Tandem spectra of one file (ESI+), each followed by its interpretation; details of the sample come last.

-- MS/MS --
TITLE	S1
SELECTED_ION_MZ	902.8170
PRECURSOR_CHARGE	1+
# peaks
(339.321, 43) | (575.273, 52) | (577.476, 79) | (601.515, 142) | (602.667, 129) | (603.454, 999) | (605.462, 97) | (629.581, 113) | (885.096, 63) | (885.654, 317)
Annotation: Best ion formula, uncertain: C57H108NO6+. Much of the strong signal is not assigned to this ion. Observed at 64 s.

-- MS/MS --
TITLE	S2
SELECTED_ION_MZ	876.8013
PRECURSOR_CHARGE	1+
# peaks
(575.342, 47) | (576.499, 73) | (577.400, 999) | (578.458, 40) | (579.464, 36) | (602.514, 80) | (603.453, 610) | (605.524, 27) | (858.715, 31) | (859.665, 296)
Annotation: Best ion formula, uncertain: C55H106NO6+. This scan alone may not settle the call. Much of the strong signal is not assigned to this ion. Observed at 145 s.

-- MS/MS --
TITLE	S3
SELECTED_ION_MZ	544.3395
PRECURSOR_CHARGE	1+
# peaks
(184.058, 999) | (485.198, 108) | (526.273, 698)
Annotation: Best ion formula, uncertain: C28H51NO7P+. This scan alone may not settle the call. Observed at 234 s.

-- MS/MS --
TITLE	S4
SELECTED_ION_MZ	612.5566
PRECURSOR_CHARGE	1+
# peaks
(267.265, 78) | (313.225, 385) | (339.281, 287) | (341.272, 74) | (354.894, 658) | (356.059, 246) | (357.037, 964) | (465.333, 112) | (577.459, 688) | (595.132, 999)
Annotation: Best ion formula, uncertain: C37H74NO5+. This scan alone may not settle the call. Much of the strong signal is not assigned to this ion. Observed at 12 s.

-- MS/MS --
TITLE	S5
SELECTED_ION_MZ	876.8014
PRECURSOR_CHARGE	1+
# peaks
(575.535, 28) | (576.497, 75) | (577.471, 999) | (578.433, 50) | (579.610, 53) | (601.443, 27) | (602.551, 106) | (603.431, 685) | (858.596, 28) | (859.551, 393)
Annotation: Best ion formula, uncertain: C55H106NO6+. Observed at 347 s.

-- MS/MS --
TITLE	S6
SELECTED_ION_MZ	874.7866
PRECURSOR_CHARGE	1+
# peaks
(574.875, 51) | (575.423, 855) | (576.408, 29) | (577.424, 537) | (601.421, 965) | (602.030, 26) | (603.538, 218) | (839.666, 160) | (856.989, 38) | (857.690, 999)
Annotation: Best ion formula, uncertain: C55H104NO6+. Much of the strong signal is not assigned to this ion. Observed at 72 s.

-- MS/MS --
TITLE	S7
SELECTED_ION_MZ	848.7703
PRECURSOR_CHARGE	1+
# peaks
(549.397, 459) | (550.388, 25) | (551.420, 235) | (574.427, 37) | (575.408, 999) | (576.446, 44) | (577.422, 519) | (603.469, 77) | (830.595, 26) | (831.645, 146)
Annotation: Best ion formula, uncertain: C53H102NO6+. Much of the strong signal is not assigned to this ion. Observed at 5 s.

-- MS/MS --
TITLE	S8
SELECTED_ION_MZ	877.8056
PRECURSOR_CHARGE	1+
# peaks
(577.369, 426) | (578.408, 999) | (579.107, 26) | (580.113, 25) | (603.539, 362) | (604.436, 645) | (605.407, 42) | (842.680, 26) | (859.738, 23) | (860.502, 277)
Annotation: Best ion formula, uncertain: C55H106NO6+. What was isolated is the M+1 isotope of that ion. Observed at 11 s.

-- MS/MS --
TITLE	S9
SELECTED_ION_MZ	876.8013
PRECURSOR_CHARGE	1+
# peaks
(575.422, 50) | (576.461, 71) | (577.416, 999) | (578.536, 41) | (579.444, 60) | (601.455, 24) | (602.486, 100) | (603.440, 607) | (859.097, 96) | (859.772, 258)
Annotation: Best ion formula, uncertain: C55H106NO6+. This scan alone may not settle the call. Much of the strong signal is not assigned to this ion. Observed at 412 s.

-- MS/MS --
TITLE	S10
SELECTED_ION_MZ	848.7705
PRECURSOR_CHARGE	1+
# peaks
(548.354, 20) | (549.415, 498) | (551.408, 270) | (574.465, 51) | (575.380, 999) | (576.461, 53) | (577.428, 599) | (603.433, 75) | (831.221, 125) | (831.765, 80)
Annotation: Best ion formula, uncertain: C53H102NO6+. This scan alone may not settle the call. Much of the strong signal is not assigned to this ion. Observed at 147 s.

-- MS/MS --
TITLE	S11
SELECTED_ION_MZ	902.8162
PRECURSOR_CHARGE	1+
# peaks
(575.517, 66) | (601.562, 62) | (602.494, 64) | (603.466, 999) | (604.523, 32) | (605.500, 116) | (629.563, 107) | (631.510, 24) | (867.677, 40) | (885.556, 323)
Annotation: Best ion formula, uncertain: C57H108NO6+. Much of the strong signal is not assigned to this ion. Observed at 324 s.

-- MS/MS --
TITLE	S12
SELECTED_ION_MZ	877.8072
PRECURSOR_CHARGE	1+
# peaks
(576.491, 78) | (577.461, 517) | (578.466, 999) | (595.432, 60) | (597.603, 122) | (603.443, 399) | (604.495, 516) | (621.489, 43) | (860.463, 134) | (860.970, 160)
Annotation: Best ion formula, uncertain: C55H106NO6+. What was isolated is the M+1 isotope of that ion. Observed at 16 s.

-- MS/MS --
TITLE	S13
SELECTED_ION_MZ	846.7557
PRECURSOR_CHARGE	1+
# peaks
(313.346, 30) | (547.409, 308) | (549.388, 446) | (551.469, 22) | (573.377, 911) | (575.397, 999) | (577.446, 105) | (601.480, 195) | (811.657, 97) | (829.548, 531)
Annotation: Best ion formula, uncertain: C53H100NO6+. This scan alone may not settle the call. Much of the strong signal is not assigned to this ion. Observed at 38 s.

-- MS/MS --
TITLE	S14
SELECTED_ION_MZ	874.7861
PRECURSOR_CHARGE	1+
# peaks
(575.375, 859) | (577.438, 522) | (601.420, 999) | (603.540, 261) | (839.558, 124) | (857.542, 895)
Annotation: Best ion formula, uncertain: C55H104NO6+. Much of the strong signal is not assigned to this ion. Observed at 1 s.

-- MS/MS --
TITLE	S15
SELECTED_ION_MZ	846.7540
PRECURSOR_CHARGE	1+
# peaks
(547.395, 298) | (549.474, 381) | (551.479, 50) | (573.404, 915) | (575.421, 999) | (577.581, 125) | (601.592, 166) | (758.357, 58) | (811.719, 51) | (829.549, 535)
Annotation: Best ion formula, uncertain: C53H100NO6+. This scan alone may not settle the call. Much of the strong signal is not assigned to this ion. Observed at 405 s.

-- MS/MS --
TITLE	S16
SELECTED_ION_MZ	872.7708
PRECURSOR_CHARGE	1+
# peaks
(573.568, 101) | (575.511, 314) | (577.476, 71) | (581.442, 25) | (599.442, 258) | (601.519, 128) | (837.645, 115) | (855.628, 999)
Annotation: Best ion formula, uncertain: C55H102NO6+. Much of the strong signal is not assigned to this ion. Observed at 448 s.

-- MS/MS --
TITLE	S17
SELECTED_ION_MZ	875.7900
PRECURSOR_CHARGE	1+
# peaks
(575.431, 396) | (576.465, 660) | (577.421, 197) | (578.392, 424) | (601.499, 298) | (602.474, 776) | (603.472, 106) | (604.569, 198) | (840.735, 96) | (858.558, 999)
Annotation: Best ion formula, uncertain: C55H104NO6+. What was isolated is the M+1 isotope of that ion. Observed at 77 s.

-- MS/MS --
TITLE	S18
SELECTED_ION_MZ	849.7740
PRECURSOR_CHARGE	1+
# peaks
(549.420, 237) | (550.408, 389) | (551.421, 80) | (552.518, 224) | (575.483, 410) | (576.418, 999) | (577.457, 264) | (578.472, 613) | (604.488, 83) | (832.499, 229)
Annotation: Best ion formula, uncertain: C53H102NO6+. What was isolated is the M+1 isotope of that ion. Observed at 378 s.

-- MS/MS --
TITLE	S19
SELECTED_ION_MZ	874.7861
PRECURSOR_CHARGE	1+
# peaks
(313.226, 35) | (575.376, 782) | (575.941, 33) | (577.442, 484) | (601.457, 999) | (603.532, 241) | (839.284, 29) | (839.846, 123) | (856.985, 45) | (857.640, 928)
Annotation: Best ion formula, uncertain: C55H104NO6+. Much of the strong signal is not assigned to this ion. Observed at 418 s.

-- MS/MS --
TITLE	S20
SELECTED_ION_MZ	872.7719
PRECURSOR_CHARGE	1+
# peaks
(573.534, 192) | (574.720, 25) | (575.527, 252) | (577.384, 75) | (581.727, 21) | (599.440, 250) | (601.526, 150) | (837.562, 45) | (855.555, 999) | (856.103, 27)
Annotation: Best ion formula, uncertain: C55H102NO6+. Much of the strong signal is not assigned to this ion. Observed at 83 s.

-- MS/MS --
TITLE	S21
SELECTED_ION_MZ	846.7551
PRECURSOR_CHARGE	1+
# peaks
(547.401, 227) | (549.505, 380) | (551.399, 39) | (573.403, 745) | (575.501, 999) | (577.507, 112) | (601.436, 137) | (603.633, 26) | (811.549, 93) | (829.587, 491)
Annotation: Likely formula C53H96O6 ([M+NH4]+, ion C53H100NO6+). Much of the strong signal is not assigned to this ion. Observed at 113 s.

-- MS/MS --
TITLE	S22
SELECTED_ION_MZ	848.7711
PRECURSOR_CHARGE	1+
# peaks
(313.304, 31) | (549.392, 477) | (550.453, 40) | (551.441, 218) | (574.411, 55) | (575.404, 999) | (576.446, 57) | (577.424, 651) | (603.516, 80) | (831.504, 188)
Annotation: Best ion formula, uncertain: C53H102NO6+. This scan alone may not settle the call. Much of the strong signal is not assigned to this ion. Observed at 78 s.

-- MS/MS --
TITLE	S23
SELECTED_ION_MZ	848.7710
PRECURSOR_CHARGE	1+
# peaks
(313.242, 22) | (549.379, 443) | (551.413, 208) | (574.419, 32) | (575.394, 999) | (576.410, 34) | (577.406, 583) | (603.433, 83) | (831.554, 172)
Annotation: Best ion formula, uncertain: C53H102NO6+. This scan alone may not settle the call. Much of the strong signal is not assigned to this ion. Observed at 452 s.

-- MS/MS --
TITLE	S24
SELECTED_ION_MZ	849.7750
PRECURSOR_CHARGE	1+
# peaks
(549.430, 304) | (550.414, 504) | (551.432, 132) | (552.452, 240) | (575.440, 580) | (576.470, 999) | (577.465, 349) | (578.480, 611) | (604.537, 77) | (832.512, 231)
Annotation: Best ion formula, uncertain: C53H102NO6+. What was isolated is the M+1 isotope of that ion. Observed at 20 s.

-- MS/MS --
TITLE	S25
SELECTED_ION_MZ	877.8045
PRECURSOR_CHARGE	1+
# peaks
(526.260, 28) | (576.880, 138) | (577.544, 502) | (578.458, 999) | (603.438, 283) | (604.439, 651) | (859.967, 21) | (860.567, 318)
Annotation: Best ion formula, uncertain: C55H106NO6+. What was isolated is the M+1 isotope of that ion. Observed at 318 s.

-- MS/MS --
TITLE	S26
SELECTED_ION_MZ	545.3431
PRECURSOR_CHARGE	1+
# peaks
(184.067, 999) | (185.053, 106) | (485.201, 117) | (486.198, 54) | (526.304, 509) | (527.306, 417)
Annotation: Best ion formula, uncertain: C28H51NO7P+. What was isolated is the M+1 isotope of that ion. Observed at 237 s.

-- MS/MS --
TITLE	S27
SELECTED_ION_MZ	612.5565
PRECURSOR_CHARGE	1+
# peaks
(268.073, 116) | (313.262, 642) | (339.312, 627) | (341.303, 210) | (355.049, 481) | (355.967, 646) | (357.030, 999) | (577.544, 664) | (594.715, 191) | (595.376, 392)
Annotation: Best ion formula, uncertain: C37H74NO5+. Much of the strong signal is not assigned to this ion. Observed at 371 s.

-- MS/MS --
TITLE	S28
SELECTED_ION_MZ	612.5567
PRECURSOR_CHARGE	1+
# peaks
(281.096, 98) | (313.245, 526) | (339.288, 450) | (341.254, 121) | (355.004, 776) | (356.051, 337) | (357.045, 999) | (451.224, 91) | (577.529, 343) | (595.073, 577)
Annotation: Best ion formula, uncertain: C37H74NO5+. Much of the strong signal is not assigned to this ion. Observed at 82 s.

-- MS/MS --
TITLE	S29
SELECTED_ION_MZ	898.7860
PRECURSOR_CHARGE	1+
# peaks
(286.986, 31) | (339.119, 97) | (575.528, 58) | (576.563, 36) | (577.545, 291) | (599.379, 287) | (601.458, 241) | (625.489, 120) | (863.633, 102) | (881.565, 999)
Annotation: Best ion formula, uncertain: C57H104NO6+. This scan alone may not settle the call. Much of the strong signal is not assigned to this ion. Observed at 128 s.

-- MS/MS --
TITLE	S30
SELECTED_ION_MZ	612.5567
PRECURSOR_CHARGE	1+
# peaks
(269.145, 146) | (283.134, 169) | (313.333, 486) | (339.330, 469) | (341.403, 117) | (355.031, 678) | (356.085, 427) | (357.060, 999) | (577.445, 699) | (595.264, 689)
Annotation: Best ion formula, uncertain: C37H74NO5+. This scan alone may not settle the call. Much of the strong signal is not assigned to this ion. Observed at 161 s.

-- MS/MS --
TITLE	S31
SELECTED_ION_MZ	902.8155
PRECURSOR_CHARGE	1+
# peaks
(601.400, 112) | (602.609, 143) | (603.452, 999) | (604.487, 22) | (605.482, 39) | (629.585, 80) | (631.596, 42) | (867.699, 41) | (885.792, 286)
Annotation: Best ion formula, uncertain: C57H108NO6+. Much of the strong signal is not assigned to this ion. Observed at 132 s.

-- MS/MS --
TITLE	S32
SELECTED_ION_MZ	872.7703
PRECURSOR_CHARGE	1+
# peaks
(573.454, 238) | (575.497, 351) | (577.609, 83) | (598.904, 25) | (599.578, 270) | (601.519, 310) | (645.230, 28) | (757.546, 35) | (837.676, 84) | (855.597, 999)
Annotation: Ion formula C55H102NO6+; adduct and structure open. Much of the strong signal is not assigned to this ion. Observed at 300 s.

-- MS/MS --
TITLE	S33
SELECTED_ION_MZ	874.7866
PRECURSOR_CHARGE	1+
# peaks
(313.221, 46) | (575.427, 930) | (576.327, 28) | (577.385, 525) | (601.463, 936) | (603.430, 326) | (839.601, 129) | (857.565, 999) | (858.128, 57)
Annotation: Best ion formula, uncertain: C55H104NO6+. Much of the strong signal is not assigned to this ion. Observed at 348 s.

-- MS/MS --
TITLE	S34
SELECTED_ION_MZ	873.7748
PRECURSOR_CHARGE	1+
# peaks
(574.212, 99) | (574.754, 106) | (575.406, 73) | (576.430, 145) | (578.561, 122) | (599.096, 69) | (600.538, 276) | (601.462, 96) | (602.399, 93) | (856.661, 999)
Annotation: Best ion formula, uncertain: C55H102NO6+. What was isolated is the M+1 isotope of that ion. Observed at 108 s.

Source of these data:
Organism or sample type: Mus musculus
Mass spectrometer: LTQ-FT Thermo Scientific
Material: hepatocyte lipid droplets
Method: phospholipid positive mode LC-MS, FT-ICR
Genotype: wild type
Treatment: fed high-fat diet
Dataset: MetaboLights MTBLS26 - GNPS Lipidomic analysis of lipid droplets from murine hepatocytes reveals distinct signatures for nutritional stress.
Tags: murine
